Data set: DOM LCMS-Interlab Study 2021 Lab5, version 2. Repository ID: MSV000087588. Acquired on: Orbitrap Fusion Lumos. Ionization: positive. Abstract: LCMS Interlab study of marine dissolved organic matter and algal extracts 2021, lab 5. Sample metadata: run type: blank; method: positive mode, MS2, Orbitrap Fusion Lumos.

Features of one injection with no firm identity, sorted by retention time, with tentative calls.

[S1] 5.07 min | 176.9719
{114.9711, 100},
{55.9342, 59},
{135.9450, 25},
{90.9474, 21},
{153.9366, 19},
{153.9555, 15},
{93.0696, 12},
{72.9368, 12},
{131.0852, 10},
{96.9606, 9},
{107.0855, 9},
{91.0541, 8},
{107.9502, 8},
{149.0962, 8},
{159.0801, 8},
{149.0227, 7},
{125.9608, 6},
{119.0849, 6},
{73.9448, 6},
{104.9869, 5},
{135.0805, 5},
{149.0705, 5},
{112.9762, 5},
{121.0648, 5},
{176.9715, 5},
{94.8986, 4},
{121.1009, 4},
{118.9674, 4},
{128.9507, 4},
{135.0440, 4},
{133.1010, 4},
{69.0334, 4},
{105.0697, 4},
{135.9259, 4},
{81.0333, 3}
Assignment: Reads as inorganic or metal-containing ion.

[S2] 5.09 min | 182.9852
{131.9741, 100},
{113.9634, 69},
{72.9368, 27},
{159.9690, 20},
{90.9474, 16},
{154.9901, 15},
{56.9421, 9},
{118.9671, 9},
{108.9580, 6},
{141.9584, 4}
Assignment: Reads as inorganic or metal-containing ion.

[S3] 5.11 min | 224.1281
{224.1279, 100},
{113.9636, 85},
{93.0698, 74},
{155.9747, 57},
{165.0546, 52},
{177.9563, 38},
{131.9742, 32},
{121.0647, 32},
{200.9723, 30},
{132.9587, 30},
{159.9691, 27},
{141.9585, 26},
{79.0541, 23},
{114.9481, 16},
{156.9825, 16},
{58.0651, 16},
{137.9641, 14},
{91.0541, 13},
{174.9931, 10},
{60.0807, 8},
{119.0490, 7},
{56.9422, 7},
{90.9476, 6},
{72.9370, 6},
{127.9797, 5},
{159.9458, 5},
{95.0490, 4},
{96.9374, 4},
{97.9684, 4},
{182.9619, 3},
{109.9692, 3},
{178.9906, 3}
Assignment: Ion formula probably C12H18NO3+. Much of the strong signal is not assigned to this ion.

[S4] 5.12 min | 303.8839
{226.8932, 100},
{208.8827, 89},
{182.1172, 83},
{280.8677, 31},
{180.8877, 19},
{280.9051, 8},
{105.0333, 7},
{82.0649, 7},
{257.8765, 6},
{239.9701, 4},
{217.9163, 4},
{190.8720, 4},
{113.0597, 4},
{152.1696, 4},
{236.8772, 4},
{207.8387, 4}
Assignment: Reads as inorganic or metal-containing ion. A better scan would help confirm this.

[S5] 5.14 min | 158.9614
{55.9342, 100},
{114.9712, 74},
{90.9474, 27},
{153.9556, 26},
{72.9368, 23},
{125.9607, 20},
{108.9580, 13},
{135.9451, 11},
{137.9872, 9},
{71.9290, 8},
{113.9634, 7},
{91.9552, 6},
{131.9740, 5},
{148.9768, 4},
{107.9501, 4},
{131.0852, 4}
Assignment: Reads as inorganic or metal-containing ion.

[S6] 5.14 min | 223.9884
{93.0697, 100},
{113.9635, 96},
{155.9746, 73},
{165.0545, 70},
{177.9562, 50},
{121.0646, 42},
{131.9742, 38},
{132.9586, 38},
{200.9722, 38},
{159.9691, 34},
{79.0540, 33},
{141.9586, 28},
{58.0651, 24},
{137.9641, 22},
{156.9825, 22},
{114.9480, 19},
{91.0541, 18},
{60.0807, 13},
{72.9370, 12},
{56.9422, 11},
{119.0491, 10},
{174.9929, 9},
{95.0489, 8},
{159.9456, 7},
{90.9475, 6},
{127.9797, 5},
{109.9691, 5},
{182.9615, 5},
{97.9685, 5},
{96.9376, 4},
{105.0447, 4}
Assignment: Reads as inorganic or metal-containing ion.

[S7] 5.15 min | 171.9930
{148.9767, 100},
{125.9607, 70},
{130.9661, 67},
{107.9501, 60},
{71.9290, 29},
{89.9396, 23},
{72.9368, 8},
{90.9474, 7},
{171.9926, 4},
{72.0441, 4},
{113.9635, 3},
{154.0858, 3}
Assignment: Reads as inorganic or metal-containing ion.

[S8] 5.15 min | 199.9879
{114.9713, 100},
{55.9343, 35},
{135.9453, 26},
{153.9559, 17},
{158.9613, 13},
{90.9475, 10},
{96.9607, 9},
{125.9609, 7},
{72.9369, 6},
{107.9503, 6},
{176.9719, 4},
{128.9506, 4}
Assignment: Reads as inorganic or metal-containing ion.

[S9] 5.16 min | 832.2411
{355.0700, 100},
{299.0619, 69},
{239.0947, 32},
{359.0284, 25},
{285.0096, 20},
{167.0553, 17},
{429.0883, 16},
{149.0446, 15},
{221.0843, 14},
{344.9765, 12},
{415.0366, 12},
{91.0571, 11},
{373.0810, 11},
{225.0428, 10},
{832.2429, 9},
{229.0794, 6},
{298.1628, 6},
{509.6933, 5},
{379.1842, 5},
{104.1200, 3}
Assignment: Reads as siloxane background ion.

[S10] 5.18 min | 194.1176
{135.0439, 100} [C8H7O2+ loss of C3H9N],
{194.1174, 83} [precursor],
{58.0650, 23} [C3H8N+ loss of C8H8O2],
{142.9780, 19},
{107.0489, 15} [C7H7O+ loss of C4H9NO],
{170.9729, 12},
{67.9459, 8},
{147.9569, 6}
Assignment: Ion formula probably C11H16NO2+. This ion alone may not settle the call.

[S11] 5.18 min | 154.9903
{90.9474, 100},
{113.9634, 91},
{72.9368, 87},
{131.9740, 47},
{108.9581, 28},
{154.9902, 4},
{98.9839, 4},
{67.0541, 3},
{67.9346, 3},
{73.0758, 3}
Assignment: Reads as inorganic or metal-containing ion.

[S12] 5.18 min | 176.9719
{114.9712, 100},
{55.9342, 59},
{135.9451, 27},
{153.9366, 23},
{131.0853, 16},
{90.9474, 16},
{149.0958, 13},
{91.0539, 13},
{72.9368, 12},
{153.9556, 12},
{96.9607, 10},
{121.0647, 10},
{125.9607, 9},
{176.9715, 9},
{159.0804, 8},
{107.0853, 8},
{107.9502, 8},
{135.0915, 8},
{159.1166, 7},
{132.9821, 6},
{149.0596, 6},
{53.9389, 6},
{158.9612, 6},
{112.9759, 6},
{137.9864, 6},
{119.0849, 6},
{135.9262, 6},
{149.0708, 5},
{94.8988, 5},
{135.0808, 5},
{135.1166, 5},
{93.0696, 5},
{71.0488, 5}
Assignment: Reads as inorganic or metal-containing ion.

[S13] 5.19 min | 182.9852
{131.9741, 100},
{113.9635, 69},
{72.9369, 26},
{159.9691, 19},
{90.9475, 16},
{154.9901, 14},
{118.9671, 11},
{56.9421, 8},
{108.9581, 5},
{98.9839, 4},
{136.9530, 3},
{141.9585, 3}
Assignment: Reads as inorganic or metal-containing ion.

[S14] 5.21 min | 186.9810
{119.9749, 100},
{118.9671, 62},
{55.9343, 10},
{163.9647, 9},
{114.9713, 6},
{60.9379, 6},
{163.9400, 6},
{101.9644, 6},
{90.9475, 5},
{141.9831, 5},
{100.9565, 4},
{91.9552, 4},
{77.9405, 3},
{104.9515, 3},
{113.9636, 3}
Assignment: Reads as inorganic or metal-containing ion.

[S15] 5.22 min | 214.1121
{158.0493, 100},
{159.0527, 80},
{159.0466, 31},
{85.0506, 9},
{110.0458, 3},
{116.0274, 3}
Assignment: Tentatively CSc1nc(N)nc(NC(C)(C)C)n1 or a related isomer (C8H15N5S, [M+H]+). Much of the strong signal is not assigned to this ion.
